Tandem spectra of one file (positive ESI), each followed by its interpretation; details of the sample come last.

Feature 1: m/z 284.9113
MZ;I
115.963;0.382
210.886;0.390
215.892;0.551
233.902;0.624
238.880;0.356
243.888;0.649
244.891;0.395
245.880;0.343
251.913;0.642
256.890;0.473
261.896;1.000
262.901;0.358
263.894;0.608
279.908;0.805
Likely inorganic or metal-containing ion. Confidence 0.65. Retention 590 s.

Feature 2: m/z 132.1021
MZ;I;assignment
79.998;0.092;
86.096;1.000;C5H12N+
87.100;0.062;
88.005;0.084;
92.898;0.070;
97.007;0.034;
98.009;0.080;
106.013;0.092;
115.963;0.082;
119.952;0.080;
123.961;0.076;
132.100;0.203;
[M+H]+ of C6H13NO2; a weak lead is Leucine, CC(C)CC(N)C(=O)O or something close to it. Class: Carboxylic acids and derivatives. Confidence 0.51. Retention 596 s.
Ranked candidates for C6H13NO2 [M+H]+: Leucine, CC(C)CC(N)C(=O)O 0.51; Isoleucine, CCC(C)C(N)C(=O)O 0.07; not listed 0.42

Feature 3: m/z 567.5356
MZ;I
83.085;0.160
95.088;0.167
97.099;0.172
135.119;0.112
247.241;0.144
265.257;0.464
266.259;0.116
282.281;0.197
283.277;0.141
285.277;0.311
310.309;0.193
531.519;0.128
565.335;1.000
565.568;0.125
Ion formula C36H71O4+; adduct and structure open. A better scan would help confirm this. Some main peaks are unassigned, so the spectrum may be mixed. Retention 590 s.

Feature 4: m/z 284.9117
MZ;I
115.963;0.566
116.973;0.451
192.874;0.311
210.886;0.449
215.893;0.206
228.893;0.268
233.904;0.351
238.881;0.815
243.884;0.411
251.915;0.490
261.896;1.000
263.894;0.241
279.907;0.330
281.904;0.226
Likely inorganic or metal-containing ion. Confidence 0.65. Retention 588 s.

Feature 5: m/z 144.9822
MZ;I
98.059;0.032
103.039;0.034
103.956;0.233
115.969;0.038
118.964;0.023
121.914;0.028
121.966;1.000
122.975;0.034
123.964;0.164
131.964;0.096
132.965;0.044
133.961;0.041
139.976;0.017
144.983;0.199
Likely inorganic or metal-containing ion. Confidence 0.80. Retention 596 s.

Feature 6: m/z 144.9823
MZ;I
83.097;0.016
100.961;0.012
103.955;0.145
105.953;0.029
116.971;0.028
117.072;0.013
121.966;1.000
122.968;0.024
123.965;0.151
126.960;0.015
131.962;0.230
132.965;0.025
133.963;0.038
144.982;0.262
Likely inorganic or metal-containing ion. Confidence 0.80. Retention 598 s.

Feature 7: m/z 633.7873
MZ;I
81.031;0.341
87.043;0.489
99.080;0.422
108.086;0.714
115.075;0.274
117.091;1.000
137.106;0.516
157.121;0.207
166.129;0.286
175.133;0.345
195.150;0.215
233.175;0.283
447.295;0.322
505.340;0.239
Low-mass fragments fit 117.091 C6H13O2+, 115.075 C6H11O2+, 99.080 C6H11O+. Formula: undetermined. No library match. Retention 588 s.

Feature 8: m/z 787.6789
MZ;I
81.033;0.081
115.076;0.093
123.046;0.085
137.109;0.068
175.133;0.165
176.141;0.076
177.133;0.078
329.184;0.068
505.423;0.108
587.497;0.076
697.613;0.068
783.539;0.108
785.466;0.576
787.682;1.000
Ion formula C48H92NaO6+; adduct and structure open. Another ion of the same compound would help confirm this. Retention 584 s.

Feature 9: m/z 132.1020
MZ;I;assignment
86.053;0.058;
86.096;1.000;C5H12N+
87.099;0.110;
92.030;0.050;
92.900;0.045;
97.068;0.059;
106.015;0.050;
121.969;0.037;
132.101;0.091;precursor
[M+H]+ of C6H13NO2; a weak lead is Leucine, CC(C)CC(N)C(=O)O or something close to it. Class: Carboxylic acids and derivatives. Confidence 0.51. Retention 599 s.
Ranked candidates for C6H13NO2 [M+H]+: Leucine, CC(C)CC(N)C(=O)O 0.51; Isoleucine, CCC(C)C(N)C(=O)O 0.07; not listed 0.42

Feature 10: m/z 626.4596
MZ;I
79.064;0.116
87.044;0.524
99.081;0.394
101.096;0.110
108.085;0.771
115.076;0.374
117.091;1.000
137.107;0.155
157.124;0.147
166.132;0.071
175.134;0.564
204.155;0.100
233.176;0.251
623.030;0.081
Low-mass fragments fit 117.091 C6H13O2+, 115.076 C6H11O2+, 101.096 C6H13O+, 99.081 C6H11O+, 87.044 C4H7O2+. Formula: undetermined. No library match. Retention 590 s.

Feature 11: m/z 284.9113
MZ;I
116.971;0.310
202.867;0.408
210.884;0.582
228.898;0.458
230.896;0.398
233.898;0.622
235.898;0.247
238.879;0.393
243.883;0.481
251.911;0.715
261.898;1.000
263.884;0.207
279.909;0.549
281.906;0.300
Likely inorganic or metal-containing ion. Confidence 0.65. Retention 589 s.

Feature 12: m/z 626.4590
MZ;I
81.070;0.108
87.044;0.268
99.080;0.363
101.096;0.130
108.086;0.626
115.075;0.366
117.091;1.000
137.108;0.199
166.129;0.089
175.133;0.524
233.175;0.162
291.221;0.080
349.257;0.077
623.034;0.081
Low-mass fragments fit 117.091 C6H13O2+, 115.075 C6H11O2+, 101.096 C6H13O+, 99.080 C6H11O+, 87.044 C4H7O2+, 81.070 C6H9+. Formula: undetermined. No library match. Retention 590 s.

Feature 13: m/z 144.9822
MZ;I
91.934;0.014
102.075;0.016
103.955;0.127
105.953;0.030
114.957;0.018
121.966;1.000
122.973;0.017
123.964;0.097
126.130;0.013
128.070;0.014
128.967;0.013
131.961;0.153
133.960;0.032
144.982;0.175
Likely inorganic or metal-containing ion. Confidence 0.80. Retention 598 s.

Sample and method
Organism or sample type: Homo sapiens
Mass spectrometer: maXis
Extract: 90% ethanol
Cesarean delivery: No
Material: stool
Treatment: antibiotic use: <1 week
Clinical group: rotavirus vaccine responder
Study: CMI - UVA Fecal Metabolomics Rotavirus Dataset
Tags: CMI, GNPS, Fecal, Metabolomics
